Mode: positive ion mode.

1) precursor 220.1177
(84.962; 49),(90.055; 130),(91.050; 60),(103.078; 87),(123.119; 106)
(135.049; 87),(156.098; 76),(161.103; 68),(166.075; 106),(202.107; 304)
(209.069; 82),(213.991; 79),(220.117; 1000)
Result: Likely formula C9H17NO5 ([M+H]+, ion C9H18NO5+). tR 1.0 min.

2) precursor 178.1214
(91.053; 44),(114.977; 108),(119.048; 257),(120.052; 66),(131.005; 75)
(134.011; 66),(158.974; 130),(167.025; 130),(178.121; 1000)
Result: Ion formula C11H16NO+; adduct and structure open. A better scan would help confirm this. tR 1.8 min.

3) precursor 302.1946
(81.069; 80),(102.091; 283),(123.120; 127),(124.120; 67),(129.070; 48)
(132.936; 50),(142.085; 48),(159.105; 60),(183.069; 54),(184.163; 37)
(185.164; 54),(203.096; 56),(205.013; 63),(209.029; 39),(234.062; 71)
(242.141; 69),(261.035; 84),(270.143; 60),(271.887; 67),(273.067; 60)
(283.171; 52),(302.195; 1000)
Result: Best ion formula, uncertain: C15H28NO5+. A better scan would help confirm this. tR 1.8 min.

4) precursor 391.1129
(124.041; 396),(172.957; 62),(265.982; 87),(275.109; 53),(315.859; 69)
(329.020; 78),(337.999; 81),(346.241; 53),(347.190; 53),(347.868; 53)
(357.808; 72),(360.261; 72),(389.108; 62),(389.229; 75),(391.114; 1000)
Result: Best ion formula, uncertain: C18H19N2O8+. A better scan would help confirm this. tR 1.9 min.

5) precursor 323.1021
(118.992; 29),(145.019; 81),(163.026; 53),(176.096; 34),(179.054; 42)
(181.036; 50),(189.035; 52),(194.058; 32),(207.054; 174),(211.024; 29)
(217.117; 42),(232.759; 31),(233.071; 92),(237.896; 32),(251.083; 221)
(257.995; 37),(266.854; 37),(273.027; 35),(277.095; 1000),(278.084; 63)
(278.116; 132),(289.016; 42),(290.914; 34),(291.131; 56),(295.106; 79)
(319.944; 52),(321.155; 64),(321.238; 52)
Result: Likely formula C18H14N2O4 ([M+H]+, ion C18H15N2O4+). A better scan would help confirm this. (p = 0.73). tR 2.0 min.
Assigned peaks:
- 295.106: C17H15N2O3+
- 277.095: C17H13N2O2+
- 233.071: C15H9N2O+
- 207.054: C13H7N2O+

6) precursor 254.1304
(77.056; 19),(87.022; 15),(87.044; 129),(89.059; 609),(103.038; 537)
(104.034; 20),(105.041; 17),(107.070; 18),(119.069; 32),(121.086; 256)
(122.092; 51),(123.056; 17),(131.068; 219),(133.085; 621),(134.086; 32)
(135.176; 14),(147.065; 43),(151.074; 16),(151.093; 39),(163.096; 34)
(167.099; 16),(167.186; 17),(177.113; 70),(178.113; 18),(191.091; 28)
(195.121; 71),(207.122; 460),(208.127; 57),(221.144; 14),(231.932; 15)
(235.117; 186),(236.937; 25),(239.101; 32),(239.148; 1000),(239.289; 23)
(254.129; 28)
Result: No formula scored well. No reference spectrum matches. tR 2.0 min.

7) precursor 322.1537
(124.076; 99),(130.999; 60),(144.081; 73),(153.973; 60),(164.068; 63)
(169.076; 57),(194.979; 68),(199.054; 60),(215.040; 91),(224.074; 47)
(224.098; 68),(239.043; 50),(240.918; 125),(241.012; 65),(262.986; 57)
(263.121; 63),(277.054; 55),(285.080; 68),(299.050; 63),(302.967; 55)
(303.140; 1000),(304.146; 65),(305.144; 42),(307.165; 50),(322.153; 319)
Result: Best ion formula, uncertain: C19H20N3O2+. A better scan would help confirm this. tR 2.1 min.

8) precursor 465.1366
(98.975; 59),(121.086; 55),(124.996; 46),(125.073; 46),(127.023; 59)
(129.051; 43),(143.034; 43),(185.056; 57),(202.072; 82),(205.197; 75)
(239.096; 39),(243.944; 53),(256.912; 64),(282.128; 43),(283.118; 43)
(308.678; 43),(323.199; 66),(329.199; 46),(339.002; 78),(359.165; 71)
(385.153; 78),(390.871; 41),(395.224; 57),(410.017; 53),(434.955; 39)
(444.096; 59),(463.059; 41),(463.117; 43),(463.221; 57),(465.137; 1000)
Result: Best ion formula, uncertain: C20H26NaO11+. A better scan would help confirm this. tR 2.2 min.

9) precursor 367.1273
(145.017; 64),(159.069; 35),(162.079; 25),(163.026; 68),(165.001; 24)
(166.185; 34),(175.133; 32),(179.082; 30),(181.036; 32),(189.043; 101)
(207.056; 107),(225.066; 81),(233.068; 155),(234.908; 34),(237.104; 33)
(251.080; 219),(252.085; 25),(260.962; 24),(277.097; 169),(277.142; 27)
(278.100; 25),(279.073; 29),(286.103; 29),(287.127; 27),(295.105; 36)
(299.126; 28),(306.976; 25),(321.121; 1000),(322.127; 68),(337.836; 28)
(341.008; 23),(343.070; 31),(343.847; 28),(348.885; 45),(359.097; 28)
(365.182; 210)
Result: Best ion formula, uncertain: C20H19N2O5+. A better scan would help confirm this. (p = 0.79). tR 2.2 min.
Assigned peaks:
- 321.121: C19H17N2O3+
- 277.097: C17H13N2O2+
- 251.080: C15H11N2O2+
- 233.068: C12H11NO4+•
- 225.066: C13H9N2O2+
- 207.056: C13H7N2O+
- 189.043: C10H7NO3+•

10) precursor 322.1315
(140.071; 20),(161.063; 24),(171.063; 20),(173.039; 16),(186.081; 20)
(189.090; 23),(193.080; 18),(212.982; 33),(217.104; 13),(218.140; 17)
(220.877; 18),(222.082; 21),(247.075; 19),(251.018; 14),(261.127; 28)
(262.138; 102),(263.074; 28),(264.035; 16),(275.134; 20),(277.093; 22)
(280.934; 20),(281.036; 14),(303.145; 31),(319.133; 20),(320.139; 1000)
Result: Best ion formula, uncertain: C17H16N5O2+. A better scan would help confirm this. Some main peaks are unassigned, so the spectrum may be mixed. tR 2.2 min.

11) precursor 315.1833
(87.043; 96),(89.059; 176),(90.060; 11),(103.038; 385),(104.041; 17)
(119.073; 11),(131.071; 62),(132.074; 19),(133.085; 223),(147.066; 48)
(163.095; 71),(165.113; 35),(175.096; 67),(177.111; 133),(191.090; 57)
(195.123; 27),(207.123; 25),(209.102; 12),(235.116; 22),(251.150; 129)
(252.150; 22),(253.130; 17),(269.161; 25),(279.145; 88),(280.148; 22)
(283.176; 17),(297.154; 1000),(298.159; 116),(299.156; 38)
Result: Probably not a sample metabolite as such: magnesium adduct ion, MgC15H31O3S+. (p = 0.50). tR 2.3 min.

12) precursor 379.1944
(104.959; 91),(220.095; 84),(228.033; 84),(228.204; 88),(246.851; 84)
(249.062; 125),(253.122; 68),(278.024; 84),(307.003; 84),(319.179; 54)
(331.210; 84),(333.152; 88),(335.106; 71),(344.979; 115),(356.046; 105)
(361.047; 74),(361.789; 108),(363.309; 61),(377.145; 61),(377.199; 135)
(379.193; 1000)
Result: Best ion formula, uncertain: C15H32NaO9+. Another ion of the same compound would help confirm this. tR 2.3 min.

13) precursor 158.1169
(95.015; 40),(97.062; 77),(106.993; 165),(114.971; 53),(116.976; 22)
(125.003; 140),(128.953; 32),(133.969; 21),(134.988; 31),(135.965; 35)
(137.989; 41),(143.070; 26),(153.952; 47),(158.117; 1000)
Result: Best ion formula, uncertain: C8H16NO2+. tR 2.3 min.

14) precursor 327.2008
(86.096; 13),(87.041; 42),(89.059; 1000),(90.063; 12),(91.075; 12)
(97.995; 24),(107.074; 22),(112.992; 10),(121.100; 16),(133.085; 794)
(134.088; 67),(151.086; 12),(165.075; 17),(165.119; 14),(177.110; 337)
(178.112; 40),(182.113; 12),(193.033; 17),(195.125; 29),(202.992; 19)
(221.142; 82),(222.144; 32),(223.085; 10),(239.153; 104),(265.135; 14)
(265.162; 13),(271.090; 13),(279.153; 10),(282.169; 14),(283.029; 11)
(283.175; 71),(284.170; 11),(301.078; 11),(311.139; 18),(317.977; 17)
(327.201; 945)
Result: Best structure, with high confidence: heptaethylene glycol, OCCOCCOCCOCCOCCOCCOCCO (C14H30O8, [M+H]+). Likely class: Organooxygen compounds. A better scan would help confirm this. (p = 0.92). tR 2.4 min.
Assigned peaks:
- 327.201: C14H31O8+ precursor
- 283.175: C12H27O7+
- 133.085: C6H13O3+
- 89.059: C4H9O2+
Ranked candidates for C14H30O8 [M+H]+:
- heptaethylene glycol, OCCOCCOCCOCCOCCOCCOCCO: 92%
- none of these: 8%

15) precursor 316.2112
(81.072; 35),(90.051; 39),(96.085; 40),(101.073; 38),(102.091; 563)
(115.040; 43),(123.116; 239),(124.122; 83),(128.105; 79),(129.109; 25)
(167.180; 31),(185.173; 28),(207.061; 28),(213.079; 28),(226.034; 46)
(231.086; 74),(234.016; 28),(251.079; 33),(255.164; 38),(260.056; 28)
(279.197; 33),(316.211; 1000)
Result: Likely formula C16H29NO5 ([M+H]+, ion C16H30NO5+). A better scan would help confirm this. (p = 0.84). tR 2.4 min.
Assigned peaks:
- 316.211: C16H30NO5+ precursor
- 167.180: C12H23+
- 123.116: C9H15+
- 102.091: C5H12NO+
Ranked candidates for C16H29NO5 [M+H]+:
- COC(=O)CCC(=O)OCCN1C(C)(C)CC(O)CC1(C)C: 9%
- CC1(C)CC(OC(=O)CCCC(=O)O)CC(C)(C)N1CCO (in silico): 3%
- none of these: 88%

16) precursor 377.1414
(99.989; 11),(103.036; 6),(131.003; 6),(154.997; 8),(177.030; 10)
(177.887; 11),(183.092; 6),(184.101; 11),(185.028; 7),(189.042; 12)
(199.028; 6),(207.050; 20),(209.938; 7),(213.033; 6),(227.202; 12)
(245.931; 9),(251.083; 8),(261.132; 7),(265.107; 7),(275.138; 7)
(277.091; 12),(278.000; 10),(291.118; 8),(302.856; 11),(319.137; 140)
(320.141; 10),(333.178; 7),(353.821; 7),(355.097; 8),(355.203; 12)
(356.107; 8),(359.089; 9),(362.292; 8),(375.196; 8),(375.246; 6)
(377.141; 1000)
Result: Best ion formula, uncertain: C14H26NaO10+. (p = 0.56). tR 2.4 min.
Assigned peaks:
- 377.141: C14H26NaO10+ precursor
- 277.091: C11H17O8+
- 261.132: C12H21O6+
- 207.050: C7H11O7+
- 185.028: C4H9O8+

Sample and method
Source: Homo sapiens
Mass spectrometer: maXis impact HD
Study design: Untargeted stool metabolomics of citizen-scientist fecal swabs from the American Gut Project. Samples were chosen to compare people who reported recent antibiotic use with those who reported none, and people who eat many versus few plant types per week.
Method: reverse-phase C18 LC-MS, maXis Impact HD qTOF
Extract: 90% ethanol-water
Material: stool (fecal swab)
Project: American Gut Phase 1 - Metabolomics
MassIVE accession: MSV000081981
